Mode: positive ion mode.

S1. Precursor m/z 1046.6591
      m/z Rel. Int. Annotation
  884.595       100 C44H86NO16+
  885.556        32 C47H81O15+
-> Ion formula probably C54H96NO18+. Estimated probability 0.64. Retention time: 17.7 min.

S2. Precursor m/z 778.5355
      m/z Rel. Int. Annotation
  146.982        73 C2H5NaO4P+
  184.074         7
  313.274         4 C19H37O3+
  441.238         2
  463.223         6 C23H37NaO6P+
  573.488        33 C37H65O4+
  595.470       100
  719.463        18 C39H69NaO8P+ loss of C3H9N
  778.538         5 precursor
-> Ion formula probably C42H78NNaO8P+. Likely class: Glycerophospholipids. Estimated probability 0.51. Retention time: 17.9 min.

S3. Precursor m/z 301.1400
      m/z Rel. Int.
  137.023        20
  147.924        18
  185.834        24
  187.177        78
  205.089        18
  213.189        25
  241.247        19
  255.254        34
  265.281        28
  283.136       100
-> Composition C16H22NaO4+; not identified further. This ion alone may not settle the call. Retention time: 17.9 min.

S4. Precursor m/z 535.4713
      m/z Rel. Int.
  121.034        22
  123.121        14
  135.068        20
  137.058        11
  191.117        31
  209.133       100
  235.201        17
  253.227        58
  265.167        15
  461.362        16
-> Composition C34H63O4+; not identified further. A better scan would help confirm this. Some main peaks are unassigned, so the spectrum may be mixed. Retention time: 18.0 min.

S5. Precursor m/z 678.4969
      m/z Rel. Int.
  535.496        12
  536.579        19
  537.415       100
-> Ion formula probably C36H71NO8P+. The selected precursor is its M+2 isotope peak. Retention time: 18.0 min.

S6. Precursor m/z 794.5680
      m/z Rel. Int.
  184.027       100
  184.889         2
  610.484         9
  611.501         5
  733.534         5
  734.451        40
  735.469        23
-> Ion formula probably C45H81NO8P+. A better scan would help confirm this. Retention time: 18.1 min.

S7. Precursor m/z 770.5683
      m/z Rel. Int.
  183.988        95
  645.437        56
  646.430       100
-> Ion formula probably C43H81NO8P+. A better scan would help confirm this. Retention time: 18.2 min.

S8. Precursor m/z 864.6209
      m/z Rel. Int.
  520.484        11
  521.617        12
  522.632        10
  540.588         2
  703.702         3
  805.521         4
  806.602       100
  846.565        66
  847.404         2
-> Ion formula probably C46H88NO13+. The selected precursor is its M+2 isotope peak. Retention time: 18.3 min.

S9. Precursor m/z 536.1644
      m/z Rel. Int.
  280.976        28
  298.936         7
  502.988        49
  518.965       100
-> Likely siloxane background ion. A better scan would help confirm this. Estimated probability 0.93. Retention time: 18.5 min.

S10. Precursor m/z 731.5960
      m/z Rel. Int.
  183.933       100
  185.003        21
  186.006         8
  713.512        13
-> Ion formula probably C41H82N2O6P+. The selected precursor is its M+2 isotope peak. Retention time: 18.6 min.

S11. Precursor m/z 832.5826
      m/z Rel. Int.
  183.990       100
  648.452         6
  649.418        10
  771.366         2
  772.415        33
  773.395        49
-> Ion formula probably C48H83NO8P+. A better scan would help confirm this. Retention time: 18.7 min.

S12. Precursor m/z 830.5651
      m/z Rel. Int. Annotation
  146.982        56 C2H5NaO4P+
  339.289         5 C21H39O3+
  489.238         3
  515.254         3
  625.519        22 C41H69O4+
  647.501       100
  771.494        14 C43H73NaO8P+ loss of C3H9N
  830.569         4 precursor
-> Ion C46H82NNaO8P+, likely [M+Na]+ of C46H82NO8P; structure open. Estimated probability 0.78. Retention time: 18.8 min.

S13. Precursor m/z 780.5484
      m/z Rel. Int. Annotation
  146.982        96 C2H5NaO4P+
  184.073         7
  441.238         2
  465.238         7 C23H39NaO6P+
  575.504        49 C37H67O4+
  597.486       100
  721.478        32 C39H71NaO8P+ loss of C3H9N
  780.552        12 precursor
-> Ion C42H80NNaO8P+, likely [M+Na]+ of C42H80NO8P; structure open. Likely class: Glycerophospholipids. Estimated probability 0.83. Retention time: 19.0 min.

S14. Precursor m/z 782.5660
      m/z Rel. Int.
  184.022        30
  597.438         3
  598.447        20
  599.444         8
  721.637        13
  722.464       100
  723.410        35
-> Composition C44H81NO8P+; not identified further. A better scan would help confirm this. Some main peaks are unassigned, so the spectrum may be mixed. Retention time: 19.1 min.

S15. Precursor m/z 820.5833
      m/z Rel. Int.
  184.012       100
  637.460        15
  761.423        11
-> Ion formula probably C47H83NO8P+. Retention time: 19.2 min.

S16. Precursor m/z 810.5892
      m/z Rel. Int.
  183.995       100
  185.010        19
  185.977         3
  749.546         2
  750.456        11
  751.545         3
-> Ion formula probably C46H83NO8P+. The selected precursor is its M+2 isotope peak. Estimated probability 0.68. Retention time: 19.2 min.

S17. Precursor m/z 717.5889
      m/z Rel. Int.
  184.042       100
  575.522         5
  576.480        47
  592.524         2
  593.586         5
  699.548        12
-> Ion formula probably C40H82N2O6P+. A better scan would help confirm this. Retention time: 19.3 min.

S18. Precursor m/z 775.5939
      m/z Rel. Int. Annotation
  146.982       100
  184.073         4 C5H15NO4P+
  225.221         3
  272.297         3
  474.297         6 C24H45NO6P+
  570.548        51
  592.529        66 C37H70NO4+
  716.522        18 C39H75NO8P+ loss of C3H9N
  775.596         6 precursor
-> Ion formula probably C42H84N2O8P+. Likely class: Glycerophospholipids. A better scan would help confirm this. Estimated probability 0.80. Retention time: 19.3 min.

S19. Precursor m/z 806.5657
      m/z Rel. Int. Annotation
  146.982        52 C2H5NaO4P+
  184.073         6
  491.253         3
  601.520        27 C39H69O4+
  623.501       100
  747.494        52 C41H73NaO8P+ loss of C3H9N
  806.567        28 precursor
-> Likely the lipid PC 36:3 (C44H82NO8P, [M+Na]+). Estimated probability 0.84. Retention time: 19.6 min.

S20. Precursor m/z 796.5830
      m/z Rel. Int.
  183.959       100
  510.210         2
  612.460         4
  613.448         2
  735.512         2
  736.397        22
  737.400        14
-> Ion formula probably C45H83NO8P+. Some main peaks are unassigned, so the spectrum may be mixed. Retention time: 19.6 min.

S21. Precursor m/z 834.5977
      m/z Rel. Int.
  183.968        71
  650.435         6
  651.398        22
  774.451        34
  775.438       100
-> Composition C48H85NO8P+; not identified further. A better scan would help confirm this. Some main peaks are unassigned, so the spectrum may be mixed. Retention time: 19.7 min.

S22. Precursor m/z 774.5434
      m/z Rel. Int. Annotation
  184.022         8
  292.289         3
  385.230        33
  390.244       100 C26H32NO2+
  633.475         4
  650.490         3
  756.474        13
-> Composition C45H77NO7P+; not identified further. Likely class: Glycerophospholipids. A better scan would help confirm this. Estimated probability 0.97. Retention time: 19.8 min.

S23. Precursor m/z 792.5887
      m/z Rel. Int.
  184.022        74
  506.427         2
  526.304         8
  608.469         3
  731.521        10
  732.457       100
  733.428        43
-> Ion formula probably C46H83NO7P+. Some main peaks are unassigned, so the spectrum may be mixed. Retention time: 19.9 min.

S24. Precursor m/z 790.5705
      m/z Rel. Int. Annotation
  146.982        16 C2H5NaO4P+
  585.525        17 C39H69O3+
  607.506        38
  731.500       100 C41H73NaO7P+ loss of C3H9N
  790.573        17 precursor
-> Ion C44H82NNaO7P+, likely [M+Na]+ of C44H82NO7P; structure open. Likely class: Glycerophospholipids. Estimated probability 0.77. Retention time: 19.9 min.

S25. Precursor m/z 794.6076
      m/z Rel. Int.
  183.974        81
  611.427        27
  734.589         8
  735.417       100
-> Ion formula probably C46H85NO7P+. A better scan would help confirm this. Some main peaks are unassigned, so the spectrum may be mixed. Retention time: 19.9 min.

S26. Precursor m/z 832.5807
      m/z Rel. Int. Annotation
  146.982        59 C2H5NaO4P+
  517.270         5 C27H43NaO6P+
  627.535        31 C41H71O4+
  649.518       100
  773.510        23 C43H75NaO8P+ loss of C3H9N
  832.582         7 precursor
-> Tentatively the lipid PC 38:4 (C46H84NO8P, [M+Na]+). Estimated probability 0.50. Retention time: 20.0 min.

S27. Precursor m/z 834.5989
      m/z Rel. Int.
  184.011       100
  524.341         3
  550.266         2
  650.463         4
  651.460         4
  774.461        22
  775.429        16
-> Ion formula probably C48H85NO8P+. Retention time: 20.1 min.

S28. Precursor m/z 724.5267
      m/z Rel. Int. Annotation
  266.235         4
  361.237        33 C22H33O4+
  364.224       100 C17H35NO5P+
  583.438         2
  706.474        13
-> Ion formula probably C41H75NO7P+. A better scan would help confirm this. Estimated probability 0.79. Retention time: 20.1 min.

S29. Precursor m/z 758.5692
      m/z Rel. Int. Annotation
  184.002       100 C3H7NO6P+
  611.549         5
  612.602         4
  633.454        28
  634.471        27
  698.390         6
  699.372         3
-> Tentatively the lipid PC 34:2 (C42H80NO8P, [M+H]+). A better scan would help confirm this. Estimated probability 0.66. Retention time: 20.1 min.

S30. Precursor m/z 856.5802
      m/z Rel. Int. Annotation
  146.982        37 C2H5NaO4P+
  469.269         3
  513.238         5 C27H39NaO6P+
  651.535        20 C43H71O4+
  673.517       100
  797.510        14 C45H75NaO8P+ loss of C3H9N
  856.585         2 precursor
-> Tentatively the lipid PC 40:6 (C48H84NO8P, [M+Na]+). Estimated probability 0.61. Retention time: 20.1 min.

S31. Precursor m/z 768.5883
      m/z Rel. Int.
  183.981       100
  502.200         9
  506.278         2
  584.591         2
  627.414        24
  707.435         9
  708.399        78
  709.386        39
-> Ion formula probably C44H83NO7P+. Some main peaks are unassigned, so the spectrum may be mixed. Retention time: 20.2 min.

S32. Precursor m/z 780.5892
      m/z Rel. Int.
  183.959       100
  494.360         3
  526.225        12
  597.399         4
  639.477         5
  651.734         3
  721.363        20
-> Ion formula probably C45H83NO7P+. Some main peaks are unassigned, so the spectrum may be mixed. Retention time: 20.2 min.

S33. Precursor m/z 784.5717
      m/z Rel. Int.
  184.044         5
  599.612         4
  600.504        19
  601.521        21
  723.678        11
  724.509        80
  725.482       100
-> Ion formula probably C42H82NNaO8P+. The selected precursor is its M+2 isotope peak. Retention time: 20.4 min.

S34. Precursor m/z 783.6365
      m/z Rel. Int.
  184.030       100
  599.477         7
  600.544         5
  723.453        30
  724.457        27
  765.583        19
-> Composition C45H88N2O6P+; not identified further. A better scan would help confirm this. Retention time: 20.7 min.

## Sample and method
Instrument: LTQ Velos ETD
Study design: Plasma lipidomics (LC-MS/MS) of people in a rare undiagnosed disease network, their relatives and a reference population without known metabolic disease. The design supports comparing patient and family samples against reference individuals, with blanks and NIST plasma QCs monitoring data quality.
Sample: run type: pooled QC; method: LC-MS/MS lipidomics positive mode
Data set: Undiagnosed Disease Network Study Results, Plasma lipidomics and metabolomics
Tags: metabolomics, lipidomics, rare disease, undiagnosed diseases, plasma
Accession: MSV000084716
